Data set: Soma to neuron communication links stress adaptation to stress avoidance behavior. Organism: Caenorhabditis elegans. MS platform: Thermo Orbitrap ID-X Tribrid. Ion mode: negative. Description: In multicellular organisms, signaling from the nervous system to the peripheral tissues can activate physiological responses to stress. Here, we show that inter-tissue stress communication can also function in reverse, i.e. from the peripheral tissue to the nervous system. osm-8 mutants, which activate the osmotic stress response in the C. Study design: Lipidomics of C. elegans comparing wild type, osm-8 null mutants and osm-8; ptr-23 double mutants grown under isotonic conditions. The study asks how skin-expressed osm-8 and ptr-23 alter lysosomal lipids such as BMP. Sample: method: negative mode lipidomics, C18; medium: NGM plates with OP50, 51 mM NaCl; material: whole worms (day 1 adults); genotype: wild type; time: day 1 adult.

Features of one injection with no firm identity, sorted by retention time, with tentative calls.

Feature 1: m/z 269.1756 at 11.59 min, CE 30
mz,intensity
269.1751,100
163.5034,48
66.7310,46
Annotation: Ion formula probably C15H25O4-. A better scan would help confirm this. The spectrum may be mixed.

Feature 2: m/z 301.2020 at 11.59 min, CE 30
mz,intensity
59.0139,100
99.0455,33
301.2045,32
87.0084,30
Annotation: Ion formula probably C16H29O5-. The spectrum may be mixed.
Fragment ions: 301.2045 C16H29O5- precursor; 99.0455 C5H7O2-; 87.0084 C3H3O3-; 59.0139 C2H3O2-

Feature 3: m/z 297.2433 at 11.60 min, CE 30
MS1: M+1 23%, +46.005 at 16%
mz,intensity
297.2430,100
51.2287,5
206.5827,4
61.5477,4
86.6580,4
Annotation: Ion formula probably C18H33O3-. A better scan would help confirm this.

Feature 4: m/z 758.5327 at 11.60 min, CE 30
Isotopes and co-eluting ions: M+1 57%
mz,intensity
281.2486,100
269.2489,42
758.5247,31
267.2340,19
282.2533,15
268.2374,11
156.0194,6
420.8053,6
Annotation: Ion formula probably C41H77NO9P-. A better scan would help confirm this.
Fragment ions: 281.2486 C18H33O2-; 269.2489 C17H33O2-

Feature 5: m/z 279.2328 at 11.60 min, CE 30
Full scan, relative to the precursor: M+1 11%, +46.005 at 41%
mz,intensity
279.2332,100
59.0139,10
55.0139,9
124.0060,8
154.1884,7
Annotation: Ion formula probably C18H31O2-. A better scan would help confirm this.

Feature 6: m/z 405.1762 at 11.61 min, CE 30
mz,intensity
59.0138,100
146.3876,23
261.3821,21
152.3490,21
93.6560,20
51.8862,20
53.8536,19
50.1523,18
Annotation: Composition C18H29O10-; not identified further. A better scan would help confirm this. Some main peaks are unassigned, so the spectrum may be mixed. The spectrum may be mixed.

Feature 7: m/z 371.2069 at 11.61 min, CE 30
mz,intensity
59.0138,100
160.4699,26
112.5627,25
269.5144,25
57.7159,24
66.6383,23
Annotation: Composition C19H31O7-; not identified further. A better scan would help confirm this. Some main peaks are unassigned, so the spectrum may be mixed. The spectrum may be mixed.

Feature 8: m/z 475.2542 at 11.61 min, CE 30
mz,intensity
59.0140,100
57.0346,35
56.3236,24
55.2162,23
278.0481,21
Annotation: Ion formula probably C23H39O10-. A better scan would help confirm this. The spectrum may be mixed.
Fragment ions: 59.0140 C2H3O2-; 57.0346 C3H5O-

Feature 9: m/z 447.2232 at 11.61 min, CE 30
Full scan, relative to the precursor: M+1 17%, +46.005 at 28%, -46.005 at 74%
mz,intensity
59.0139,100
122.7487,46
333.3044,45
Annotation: Composition C21H35O10-; not identified further. A better scan would help confirm this.
Fragment ions: 59.0139 C2H3O2-

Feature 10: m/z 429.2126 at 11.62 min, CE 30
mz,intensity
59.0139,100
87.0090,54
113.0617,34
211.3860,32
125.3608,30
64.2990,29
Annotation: Ion formula probably C21H33O9-. The spectrum may be mixed.
Fragment ions: 113.0617 C6H9O2-; 87.0090 C3H3O3-; 59.0139 C2H3O2-

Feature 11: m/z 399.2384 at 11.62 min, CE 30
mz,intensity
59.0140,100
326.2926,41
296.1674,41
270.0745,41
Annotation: Ion formula probably C21H35O7-. The spectrum may be mixed.

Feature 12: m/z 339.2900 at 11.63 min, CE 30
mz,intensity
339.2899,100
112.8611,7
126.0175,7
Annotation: Composition C21H39O3-; not identified further. A better scan would help confirm this. The spectrum may be mixed.

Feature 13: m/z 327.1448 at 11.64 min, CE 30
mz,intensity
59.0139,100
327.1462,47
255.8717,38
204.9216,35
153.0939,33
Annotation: Ion formula probably C16H23O7-. The spectrum may be mixed.

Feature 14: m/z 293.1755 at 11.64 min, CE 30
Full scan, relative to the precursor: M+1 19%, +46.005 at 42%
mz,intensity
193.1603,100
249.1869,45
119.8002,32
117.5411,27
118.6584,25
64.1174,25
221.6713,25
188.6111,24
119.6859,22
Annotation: Composition C17H25O4-; not identified further. A better scan would help confirm this. Some main peaks are unassigned, so the spectrum may be mixed.

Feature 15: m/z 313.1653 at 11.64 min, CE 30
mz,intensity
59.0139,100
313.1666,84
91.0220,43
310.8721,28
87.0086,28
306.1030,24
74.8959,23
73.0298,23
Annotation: Ion formula probably C16H25O6-. A better scan would help confirm this. The spectrum may be mixed.
Fragment ions: 313.1666 C16H25O6- precursor; 87.0086 C3H3O3-; 73.0298 C3H5O2-; 59.0139 C2H3O2-

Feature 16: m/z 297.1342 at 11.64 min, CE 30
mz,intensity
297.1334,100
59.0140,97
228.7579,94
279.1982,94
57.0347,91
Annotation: Ion formula probably C15H21O6-. A better scan would help confirm this. The spectrum may be mixed.
